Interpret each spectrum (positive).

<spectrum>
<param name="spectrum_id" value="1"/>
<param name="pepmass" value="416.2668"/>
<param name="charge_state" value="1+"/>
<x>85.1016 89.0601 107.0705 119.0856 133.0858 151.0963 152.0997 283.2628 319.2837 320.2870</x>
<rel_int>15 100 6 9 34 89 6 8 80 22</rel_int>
<ion>"C6H13+" "C4H9O2+" "C4H11O3+" "C9H11+" "C6H13O3+" "C6H15O4+" "" "" "C18H39O4+ loss of H3NO3S" ""</ion>
</spectrum>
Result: [M+NH4]+ of C18H38O7S; a weak lead is 2-[2-(2-dodecoxyethoxy)ethoxy]ethyl hydrogen sulfate, CCCCCCCCCCCCOCCOCCOCCOS(=O)(=O)O or something close to it. Retention 320 s.
Ranked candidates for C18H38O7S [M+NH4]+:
- 2-[2-(2-dodecoxyethoxy)ethoxy]ethyl hydrogen sulfate, CCCCCCCCCCCCOCCOCCOCCOS(=O)(=O)O 0.70
- none of these 0.30

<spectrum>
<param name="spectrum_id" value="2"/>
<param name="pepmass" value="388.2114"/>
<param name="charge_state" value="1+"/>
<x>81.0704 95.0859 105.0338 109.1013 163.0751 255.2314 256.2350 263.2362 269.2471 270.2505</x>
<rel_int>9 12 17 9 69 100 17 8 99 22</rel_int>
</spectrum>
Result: C22H30NO5+; most likely C22H26O5 as [M+NH4]+. No structure assigned. Much of the strong signal is not assigned to this ion. Retention 320 s.

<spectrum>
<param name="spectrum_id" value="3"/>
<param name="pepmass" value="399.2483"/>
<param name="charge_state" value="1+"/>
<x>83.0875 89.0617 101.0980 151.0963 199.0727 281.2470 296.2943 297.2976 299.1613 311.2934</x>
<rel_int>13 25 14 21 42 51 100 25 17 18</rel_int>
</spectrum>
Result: Ion formula C18H40O7P+; adduct and structure open. This scan alone may not settle the call. Retention 320 s.

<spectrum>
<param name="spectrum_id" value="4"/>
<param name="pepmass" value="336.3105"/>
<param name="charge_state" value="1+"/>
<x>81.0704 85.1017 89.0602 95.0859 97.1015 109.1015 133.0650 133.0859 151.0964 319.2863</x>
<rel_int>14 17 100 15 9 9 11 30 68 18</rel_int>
<ion>"C6H9+" "C6H13+" "" "C7H11+" "C7H13+" "C8H13+" "" "" "C6H15O4+ loss of C12H27N" ""</ion>
</spectrum>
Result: [M+NH4]+ of C18H38O4; a weak lead is Triethylene Glycol Monododecyl Ether, CCCCCCCCCCCCOCCOCCOCCO or something close to it. Class: Organooxygen compounds. Retention 320 s.
Ranked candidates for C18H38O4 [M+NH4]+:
- Triethylene Glycol Monododecyl Ether, CCCCCCCCCCCCOCCOCCOCCO 0.56
- none of these 0.44

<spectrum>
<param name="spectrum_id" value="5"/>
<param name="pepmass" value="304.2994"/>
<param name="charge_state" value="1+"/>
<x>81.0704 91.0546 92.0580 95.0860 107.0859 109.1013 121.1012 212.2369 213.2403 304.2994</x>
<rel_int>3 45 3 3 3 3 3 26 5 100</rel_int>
<ion>"C6H9+" "C7H7+" "" "C7H11+" "C8H11+ loss of C13H27N" "C8H13+ loss of C13H25N" "C9H13+ loss of C12H25N" "C14H30N+ loss of C7H8" "" "precursor"</ion>
</spectrum>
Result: [M]+ of C21H38N; a weak lead is Benzododecinium, CCCCCCCCCCCC[N+](C)(C)Cc1ccccc1 or something close to it. Class: Benzene and substituted derivatives. Retention 321 s.
Ranked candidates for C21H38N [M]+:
- Benzododecinium, CCCCCCCCCCCC[N+](C)(C)Cc1ccccc1 0.66
- none of these 0.34

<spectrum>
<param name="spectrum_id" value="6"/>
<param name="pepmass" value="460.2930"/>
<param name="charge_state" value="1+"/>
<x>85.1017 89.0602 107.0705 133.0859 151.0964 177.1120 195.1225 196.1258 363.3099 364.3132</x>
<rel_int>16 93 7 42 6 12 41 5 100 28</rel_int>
<ion>"C6H13+" "C4H9O2+" "C4H11O3+" "C6H13O3+" "C6H15O4+" "C8H17O4+" "C8H19O5+" "" "C20H43O5+ loss of H3NO3S" ""</ion>
</spectrum>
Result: [M+NH4]+ of C20H42O8S; a weak lead is CCCCCCCCCCCCOCCOCCOCCOCCOS(=O)(=O)O or something close to it. Class: Organic sulfuric acids and derivatives. This scan alone may not settle the call. Retention 321 s.
Ranked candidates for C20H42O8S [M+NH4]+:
- CCCCCCCCCCCCOCCOCCOCCOCCOS(=O)(=O)O 0.67
- none of these 0.33

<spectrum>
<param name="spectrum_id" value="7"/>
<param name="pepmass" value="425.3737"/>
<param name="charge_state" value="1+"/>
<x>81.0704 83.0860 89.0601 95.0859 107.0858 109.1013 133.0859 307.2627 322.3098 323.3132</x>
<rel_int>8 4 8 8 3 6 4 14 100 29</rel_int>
<ion>"C6H9+" "" "" "C7H11+" "" "C8H13+" "" "C20H35O2+ loss of C5H14N2O" "C21H40NO+ loss of C4H9NO2" ""</ion>
</spectrum>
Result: [M+H]+ of C25H48N2O3; a weak lead is CCCCCCCCC=CCCCCCCCC(=O)NCCC[N+](C)(C)CC(=O)[O-] or something close to it. Class: Carboxylic acids and derivatives. Retention 322 s.
Ranked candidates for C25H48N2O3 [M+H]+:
- CCCCCCCCC=CCCCCCCCC(=O)NCCC[N+](C)(C)CC(=O)[O-] 0.60
- none of these 0.40

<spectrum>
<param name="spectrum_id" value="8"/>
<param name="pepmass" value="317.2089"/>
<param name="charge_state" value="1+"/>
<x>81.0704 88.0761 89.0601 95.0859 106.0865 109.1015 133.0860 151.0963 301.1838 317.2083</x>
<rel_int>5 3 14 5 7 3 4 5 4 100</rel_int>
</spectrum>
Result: Tentative composition C18H30NaO3+. This scan alone may not settle the call. Retention 322 s.

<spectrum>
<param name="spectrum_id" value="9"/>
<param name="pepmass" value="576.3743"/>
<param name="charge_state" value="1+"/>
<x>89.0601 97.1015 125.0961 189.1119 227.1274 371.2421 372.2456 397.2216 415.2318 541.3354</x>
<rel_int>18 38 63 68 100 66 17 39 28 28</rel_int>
<ion>"C4H9O2+" "C7H13+" "C8H13O+" "C9H17O4+" "C12H19O4+" "C20H35O6+" "" "" "C21H35O8+ loss of C8H19NO2" "C29H49O9+ loss of H2O + NH3"</ion>
</spectrum>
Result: Tentative composition C29H54NO10+. Retention 322 s.

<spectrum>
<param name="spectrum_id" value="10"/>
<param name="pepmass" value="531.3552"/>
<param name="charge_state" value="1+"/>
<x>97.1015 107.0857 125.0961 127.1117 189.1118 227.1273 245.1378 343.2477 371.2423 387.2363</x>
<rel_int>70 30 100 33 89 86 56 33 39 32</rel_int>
<ion>"C7H13+" "C8H11+" "C8H13O+" "C8H15O+" "C9H17O4+" "C12H19O4+" "C12H21O5+" "C19H35O5+ loss of C9H16O4" "C20H35O6+ loss of C8H16O3" "C20H35O7+ loss of C8H16O2"</ion>
</spectrum>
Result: Tentative composition C28H51O9+. Retention 322 s.

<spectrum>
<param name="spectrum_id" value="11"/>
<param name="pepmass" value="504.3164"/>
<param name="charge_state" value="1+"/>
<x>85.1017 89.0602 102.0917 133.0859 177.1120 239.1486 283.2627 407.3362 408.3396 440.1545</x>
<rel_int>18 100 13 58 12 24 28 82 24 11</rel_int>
<ion>"C6H13+" "C4H9O2+" "" "C6H13O3+" "C8H17O4+" "C10H23O6+" "" "C22H47O6+ loss of H3NO3S" "" ""</ion>
</spectrum>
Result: Likely C12-alkyl-5-ethoxy-sulfate, CCCCCCCCCCCCOCCOCCOCCOCCOCCOS(=O)(=O)O or a close isomer (C22H46O9S, [M+NH4]+). Class: Organic sulfuric acids and derivatives. Retention 323 s.
Ranked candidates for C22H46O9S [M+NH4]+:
- C12-alkyl-5-ethoxy-sulfate, CCCCCCCCCCCCOCCOCCOCCOCCOCCOS(=O)(=O)O 0.70
- none of these 0.30

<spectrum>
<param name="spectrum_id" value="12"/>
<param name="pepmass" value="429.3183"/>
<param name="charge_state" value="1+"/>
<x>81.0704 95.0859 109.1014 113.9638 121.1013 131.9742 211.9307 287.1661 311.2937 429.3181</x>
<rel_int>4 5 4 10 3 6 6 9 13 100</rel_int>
<ion>"C6H9+" "C7H11+" "C8H13+" "" "C9H13+" "" "" "" "C20H39O2+ loss of C2H7NaO4" "precursor"</ion>
</spectrum>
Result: C22H46NaO6+; most likely C22H46O6 as [M+Na]+. No structure assigned. Class: Organooxygen compounds. Another ion of the same compound would help confirm this. Retention 323 s.

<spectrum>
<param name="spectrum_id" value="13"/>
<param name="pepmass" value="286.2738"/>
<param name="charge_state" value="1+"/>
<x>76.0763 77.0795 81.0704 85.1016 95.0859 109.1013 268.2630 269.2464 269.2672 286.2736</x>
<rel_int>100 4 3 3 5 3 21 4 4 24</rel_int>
<ion>"C3H10NO+" "" "" "" "C7H11+ loss of C10H25NO2" "" "C17H34NO+ loss of H2O" "" "" "precursor"</ion>
</spectrum>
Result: [M+H]+ of C17H35NO2; a weak lead is N-(2-hydroxypropyl)tetradecanamide, CCCCCCCCCCCCCC(=O)NCC(C)O or something close to it. Retention 324 s.
Ranked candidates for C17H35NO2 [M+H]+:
- N-(2-hydroxypropyl)tetradecanamide, CCCCCCCCCCCCCC(=O)NCC(C)O 0.63
- none of these 0.37

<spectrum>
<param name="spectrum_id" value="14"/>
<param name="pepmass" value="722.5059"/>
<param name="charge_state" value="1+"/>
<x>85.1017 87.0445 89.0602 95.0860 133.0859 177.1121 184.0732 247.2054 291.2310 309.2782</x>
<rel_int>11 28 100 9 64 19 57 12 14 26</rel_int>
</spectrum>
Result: Small ions: 133.0859 C6H13O3+, 95.0860 C7H11+, 89.0602 C4H9O2+, 87.0445 C4H7O2+, 85.1017 C6H13+. Commonly read as 133.0859 (polyethylene glycol unit), 89.0602 (polyethylene glycol unit), though other structures fit. Formula: undetermined. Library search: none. Retention 324 s.

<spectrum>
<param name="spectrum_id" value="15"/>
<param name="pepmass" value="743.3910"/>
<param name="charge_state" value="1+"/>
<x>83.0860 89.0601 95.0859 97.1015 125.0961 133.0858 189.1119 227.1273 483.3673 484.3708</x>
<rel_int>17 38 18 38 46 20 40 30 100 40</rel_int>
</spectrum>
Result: Small ions: 133.0858 C6H13O3+, 125.0961 C8H13O+, 97.1015 C7H13+, 95.0859 C7H11+, 89.0601 C4H9O2+, 83.0860 C6H11+. Commonly read as 133.0858 (polyethylene glycol unit), 89.0601 (polyethylene glycol unit), though other structures fit. Candidate ion formulas, none certain: C41H60O10P+ (100% of fragment height). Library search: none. Retention 325 s.

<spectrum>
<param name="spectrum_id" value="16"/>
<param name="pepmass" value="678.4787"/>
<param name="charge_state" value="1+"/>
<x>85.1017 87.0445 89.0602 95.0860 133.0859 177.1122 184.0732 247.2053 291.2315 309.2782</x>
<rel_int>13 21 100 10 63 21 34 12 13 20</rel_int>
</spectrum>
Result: Small ions: 133.0859 C6H13O3+, 95.0860 C7H11+, 89.0602 C4H9O2+, 87.0445 C4H7O2+, 85.1017 C6H13+. Commonly read as 133.0859 (polyethylene glycol unit), 89.0602 (polyethylene glycol unit), though other structures fit. Formula: undetermined. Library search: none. Retention 325 s.

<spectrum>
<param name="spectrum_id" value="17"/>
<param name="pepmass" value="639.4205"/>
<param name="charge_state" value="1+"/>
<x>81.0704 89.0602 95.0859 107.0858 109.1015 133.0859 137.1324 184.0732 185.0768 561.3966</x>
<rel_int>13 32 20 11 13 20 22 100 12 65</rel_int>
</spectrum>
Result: Small ions: 137.1324 C10H17+, 133.0859 C6H13O3+, 109.1015 C8H13+, 107.0858 C8H11+, 95.0859 C7H11+, 89.0602 C4H9O2+, 81.0704 C6H9+. Commonly read as 133.0859 (polyethylene glycol unit), 89.0602 (polyethylene glycol unit), though other structures fit. Formula: undetermined. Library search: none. Retention 326 s.

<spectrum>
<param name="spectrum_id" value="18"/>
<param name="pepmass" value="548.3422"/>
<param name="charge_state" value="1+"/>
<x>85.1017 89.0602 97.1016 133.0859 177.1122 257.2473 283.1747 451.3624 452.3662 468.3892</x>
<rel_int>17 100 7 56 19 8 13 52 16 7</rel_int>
<ion>"C6H13+" "C4H9O2+" "C7H13+" "C6H13O3+" "C8H17O4+" "C16H33O2+" "C12H27O7+" "C24H51O7+ loss of H3NO3S" "" ""</ion>
</spectrum>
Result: [M+NH4]+ of C24H50O10S; a weak lead is CCCCCCCCCCCCOCCOCCOCCOCCOCCOCCOS(=O)(=O)O or something close to it. Class: Organic sulfuric acids and derivatives. Retention 326 s.
Ranked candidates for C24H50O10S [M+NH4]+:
- CCCCCCCCCCCCOCCOCCOCCOCCOCCOCCOS(=O)(=O)O 0.68
- none of these 0.32

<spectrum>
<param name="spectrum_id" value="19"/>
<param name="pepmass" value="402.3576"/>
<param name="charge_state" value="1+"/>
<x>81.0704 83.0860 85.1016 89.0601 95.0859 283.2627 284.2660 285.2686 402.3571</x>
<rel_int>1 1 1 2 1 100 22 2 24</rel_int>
<ion>"" "" "" "" "" "C18H35O2+ loss of C5H13NO2" "" "" "precursor"</ion>
</spectrum>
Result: Likely 2-hexadecanoyloxyethyl-bis(2-hydroxyethyl)-methylazanium, CCCCCCCCCCCCCCCC(=O)OCC[N+](C)(CCO)CCO or a close isomer (C23H48NO4, [M]+). Retention 327 s.
Ranked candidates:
- 2-hexadecanoyloxyethyl-bis(2-hydroxyethyl)-methylazanium, CCCCCCCCCCCCCCCC(=O)OCC[N+](C)(CCO)CCO as [M]+ 0.70
- 2-[2-[2-(methylamino)ethoxy]ethoxy]ethyl hexadecanoate, CCCCCCCCCCCCCCCC(=O)OCCOCCOCCNC as [M+H]+ 0.03
- none of these 0.27

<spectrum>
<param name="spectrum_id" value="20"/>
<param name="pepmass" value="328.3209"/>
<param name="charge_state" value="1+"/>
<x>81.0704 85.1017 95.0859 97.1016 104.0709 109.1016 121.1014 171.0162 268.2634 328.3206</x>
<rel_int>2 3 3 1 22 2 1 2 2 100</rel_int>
<ion>"C6H9+" "C6H13+" "C7H11+" "C7H13+" "C4H10NO2+" "C8H13+" "C9H13+" "" "C17H34NO+ loss of C3H8O" "precursor"</ion>
</spectrum>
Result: C20H42NO2+; most likely C20H41NO2 as [M+H]+. No structure assigned. Retention 327 s.

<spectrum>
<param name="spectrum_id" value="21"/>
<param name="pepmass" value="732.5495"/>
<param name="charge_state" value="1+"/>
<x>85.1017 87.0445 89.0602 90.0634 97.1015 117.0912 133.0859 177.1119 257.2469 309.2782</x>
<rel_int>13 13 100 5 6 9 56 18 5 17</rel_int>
<ion>"C6H13+" "C4H7O2+" "C4H9O2+" "" "C7H13+" "C6H13O2+" "C6H13O3+" "C8H17O4+" "C16H33O2+" "C20H37O2+"</ion>
</spectrum>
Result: [M+NH4]+ of C36H74O13; a weak lead is CCCCCCCCCCCCOCCOCCOCCOCCOCCOCCOCCOCCOCCOCCOCCOCCO or something close to it. Retention 329 s.
Ranked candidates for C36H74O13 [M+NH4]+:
- CCCCCCCCCCCCOCCOCCOCCOCCOCCOCCOCCOCCOCCOCCOCCOCCO 0.53
- none of these 0.47

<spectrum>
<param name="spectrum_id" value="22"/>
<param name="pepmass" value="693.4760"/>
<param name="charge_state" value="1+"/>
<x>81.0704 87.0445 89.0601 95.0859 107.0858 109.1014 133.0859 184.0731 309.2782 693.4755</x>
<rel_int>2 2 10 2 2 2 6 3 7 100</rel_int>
<ion>"C6H9+" "C4H7O2+" "C4H9O2+" "C7H11+" "C8H11+" "C8H13+" "C6H13O3+" "C9H12O4+•" "C20H37O2+" "precursor"</ion>
</spectrum>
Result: C34H70NaO12+; most likely C34H70O12 as [M+Na]+. No structure assigned. Class: Organooxygen compounds. Another ion of the same compound would help confirm this. Retention 330 s.

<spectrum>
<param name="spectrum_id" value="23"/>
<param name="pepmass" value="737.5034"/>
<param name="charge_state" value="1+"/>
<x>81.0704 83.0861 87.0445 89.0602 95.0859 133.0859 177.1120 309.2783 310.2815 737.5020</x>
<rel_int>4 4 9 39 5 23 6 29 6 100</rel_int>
<ion>"C6H9+" "C6H11+" "C4H7O2+" "C4H9O2+" "C7H11+" "C6H13O3+" "C8H17O4+" "C20H37O2+" "" "precursor"</ion>
</spectrum>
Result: C36H74NaO13+; most likely C36H74O13 as [M+Na]+. No structure assigned. Another ion of the same compound would help confirm this. Retention 330 s.

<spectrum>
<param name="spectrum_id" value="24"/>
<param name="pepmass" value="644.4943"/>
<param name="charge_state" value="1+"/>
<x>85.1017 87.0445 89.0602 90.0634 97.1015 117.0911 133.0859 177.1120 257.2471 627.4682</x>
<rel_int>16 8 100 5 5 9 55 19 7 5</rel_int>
<ion>"C6H13+" "C4H7O2+" "C4H9O2+" "" "C7H13+" "C6H13O2+" "C6H13O3+" "C8H17O4+" "C16H33O2+" "C32H67O11+ loss of NH3"</ion>
</spectrum>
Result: [M+NH4]+ of C32H66O11; a weak lead is CCCCCCCCCCCCOCCOCCOCCOCCOCCOCCOCCOCCOCCOCCO or something close to it. Class: Organooxygen compounds. Retention 330 s.
Ranked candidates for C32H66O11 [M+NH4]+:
- CCCCCCCCCCCCOCCOCCOCCOCCOCCOCCOCCOCCOCCOCCO 0.67
- CC(C)CC(C)CC(CC(C)C)OCCOCCOCCOCCOCCOCCOCCOCCOCCOCCO 0.03
- none of these 0.30

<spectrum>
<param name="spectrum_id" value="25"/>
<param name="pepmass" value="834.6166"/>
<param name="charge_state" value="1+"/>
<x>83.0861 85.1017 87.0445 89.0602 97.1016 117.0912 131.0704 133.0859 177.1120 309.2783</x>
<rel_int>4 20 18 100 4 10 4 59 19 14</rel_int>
<ion>"C6H11+" "C6H13+" "C4H7O2+" "C4H9O2+" "C7H13+" "C6H13O2+" "C6H11O3+" "C6H13O3+" "C8H17O4+" "C20H37O2+"</ion>
</spectrum>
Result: [M+NH4]+ of C41H84O15; a weak lead is CCCCCCCCCCCCCOCCOCCOCCOCCOCCOCCOCCOCCOCCOCCOCCOCCOCCOCCO or something close to it. Retention 331 s.
Ranked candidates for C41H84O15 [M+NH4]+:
- CCCCCCCCCCCCCOCCOCCOCCOCCOCCOCCOCCOCCOCCOCCOCCOCCOCCOCCO 0.37
- CC(C)CCCCCCCCCCOCCOCCOCCOCCOCCOCCOCCOCCOCCOCCOCCOCCOCCOCCO 0.05
- none of these 0.58

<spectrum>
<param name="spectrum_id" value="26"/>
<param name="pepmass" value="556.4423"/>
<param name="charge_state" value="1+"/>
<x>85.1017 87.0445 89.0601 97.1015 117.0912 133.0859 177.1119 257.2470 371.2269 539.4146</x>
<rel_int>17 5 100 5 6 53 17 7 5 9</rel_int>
<ion>"C6H13+" "C4H7O2+" "C4H9O2+" "C7H13+" "C6H13O2+" "C6H13O3+" "C8H17O4+" "C16H33O2+" "C16H35O9+ loss of C12H27N" "C28H59O9+ loss of NH3"</ion>
</spectrum>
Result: [M+NH4]+ of C28H58O9; a weak lead is Octaethylene glycol monododecyl ether, CCCCCCCCCCCCOCCOCCOCCOCCOCCOCCOCCOCCO or something close to it. Retention 332 s.
Ranked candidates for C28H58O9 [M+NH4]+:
- Octaethylene glycol monododecyl ether, CCCCCCCCCCCCOCCOCCOCCOCCOCCOCCOCCOCCO 0.58
- none of these 0.42

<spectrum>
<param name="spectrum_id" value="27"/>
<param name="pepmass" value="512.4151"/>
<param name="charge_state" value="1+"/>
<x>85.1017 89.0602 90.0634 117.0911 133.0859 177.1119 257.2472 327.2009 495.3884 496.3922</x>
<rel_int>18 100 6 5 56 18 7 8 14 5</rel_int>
<ion>"C6H13+" "C4H9O2+" "" "C6H13O2+" "C6H13O3+" "C8H17O4+" "C16H33O2+" "C14H31O8+ loss of C12H27N" "C26H55O8+ loss of NH3" ""</ion>
</spectrum>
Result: Likely Dodecylheptaglycol, CCCCCCCCCCCCOCCOCCOCCOCCOCCOCCOCCO or a close isomer (C26H54O8, [M+NH4]+). Class: Organooxygen compounds. Retention 333 s.
Ranked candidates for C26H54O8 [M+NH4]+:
- Dodecylheptaglycol, CCCCCCCCCCCCOCCOCCOCCOCCOCCOCCOCCO 0.70
- none of these 0.30

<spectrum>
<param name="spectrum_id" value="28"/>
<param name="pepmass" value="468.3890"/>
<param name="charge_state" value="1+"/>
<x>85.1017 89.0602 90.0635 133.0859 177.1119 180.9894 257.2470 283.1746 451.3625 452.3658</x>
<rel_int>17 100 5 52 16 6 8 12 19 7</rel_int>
<ion>"C6H13+" "" "" "" "" "" "C16H33O2+" "C12H27O7+ loss of C12H27N" "C24H51O7+ loss of NH3" ""</ion>
</spectrum>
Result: C24H54NO7+; most likely C24H50O7 as [M+NH4]+. No structure assigned. Class: Organooxygen compounds. Retention 333 s.
Ranked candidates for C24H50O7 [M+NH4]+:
- Hexaethylene glycol monododecyl ether, CCCCCCCCCCCCOCCOCCOCCOCCOCCOCCO 0.38
- CCCCCCCCCCC(C)OCCOCCOCCOCCOCCOCCO (in silico) 0.05
- none of these 0.57

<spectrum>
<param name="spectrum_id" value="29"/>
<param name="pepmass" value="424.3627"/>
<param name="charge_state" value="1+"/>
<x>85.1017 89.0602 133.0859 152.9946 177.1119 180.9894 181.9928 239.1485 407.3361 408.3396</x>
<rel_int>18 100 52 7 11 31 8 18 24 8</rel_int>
<ion>"C6H13+" "" "" "" "" "" "" "C10H23O6+ loss of C12H27N" "C22H47O6+ loss of NH3" ""</ion>
</spectrum>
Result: [M+NH4]+ of C22H46O6; a weak lead is Laureth-5, CCCCCCCCCCCCOCCOCCOCCOCCOCCO or something close to it. Class: Organooxygen compounds. Retention 333 s.
Ranked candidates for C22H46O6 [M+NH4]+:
- Laureth-5, CCCCCCCCCCCCOCCOCCOCCOCCOCCO 0.58
- none of these 0.42

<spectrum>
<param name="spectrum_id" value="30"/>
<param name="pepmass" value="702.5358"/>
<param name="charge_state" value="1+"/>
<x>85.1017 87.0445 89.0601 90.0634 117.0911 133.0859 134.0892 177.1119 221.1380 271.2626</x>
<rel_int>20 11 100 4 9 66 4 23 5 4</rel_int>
<ion>"C6H13+" "C4H7O2+" "C4H9O2+" "" "C6H13O2+" "C6H13O3+" "" "C8H17O4+" "C10H21O5+" "C17H35O2+"</ion>
</spectrum>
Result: C35H76NO12+; most likely C35H72O12 as [M+NH4]+. No structure assigned. Class: Organooxygen compounds. Retention 334 s.
Ranked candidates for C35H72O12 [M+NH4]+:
- CCCCCCCCCCCCCOCCOCCOCCOCCOCCOCCOCCOCCOCCOCCOCCO 0.47
- CC(C)CCCCCCCCCCOCCOCCOCCOCCOCCOCCOCCOCCOCCOCCOCCO 0.04
- none of these 0.49

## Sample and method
Source given for the study: environmental samples
MS platform: Q Exactive
Sample: setting: roommates apartment; material: surface swab; extract: 50% ethanol swab
Dataset: MS Human Habitat Group 4
Accession: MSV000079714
